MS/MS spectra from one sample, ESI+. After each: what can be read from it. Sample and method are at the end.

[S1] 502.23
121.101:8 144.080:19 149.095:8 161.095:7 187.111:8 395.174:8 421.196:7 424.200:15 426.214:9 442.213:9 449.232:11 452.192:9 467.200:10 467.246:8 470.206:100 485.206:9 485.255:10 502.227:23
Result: By mass alone: 149.095 C10H13O+, 144.080 C10H10N+, 121.101 C9H13+. Observed at 8.1 min.

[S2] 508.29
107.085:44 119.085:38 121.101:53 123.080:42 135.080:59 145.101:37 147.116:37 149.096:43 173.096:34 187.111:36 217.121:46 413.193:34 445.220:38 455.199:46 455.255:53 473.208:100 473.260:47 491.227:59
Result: By mass alone: 149.096 C10H13O+, 147.116 C11H15+, 145.101 C11H13+, 135.080 C9H11O+, 123.080 C8H11O+, 121.101 C9H13+, 119.085 C9H11+, 107.085 C8H11+. Observed at 8.0 min.

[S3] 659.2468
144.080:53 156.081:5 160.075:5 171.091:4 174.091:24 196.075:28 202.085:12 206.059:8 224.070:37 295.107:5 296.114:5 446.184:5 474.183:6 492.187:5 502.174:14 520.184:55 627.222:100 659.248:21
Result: By mass alone: 144.080 C10H10N+. Observed at 8.1 min.

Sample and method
Source given for the study: environmental samples
MS platform: Q Exactive
Study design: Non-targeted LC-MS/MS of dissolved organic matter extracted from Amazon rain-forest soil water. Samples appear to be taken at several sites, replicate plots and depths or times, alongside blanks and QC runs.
Material: soil dissolved organic matter
Extract: solid phase extraction (PPL), methanol
Setting: Amazon rain-forest soil
Method: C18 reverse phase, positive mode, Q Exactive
Title: Soil DOM
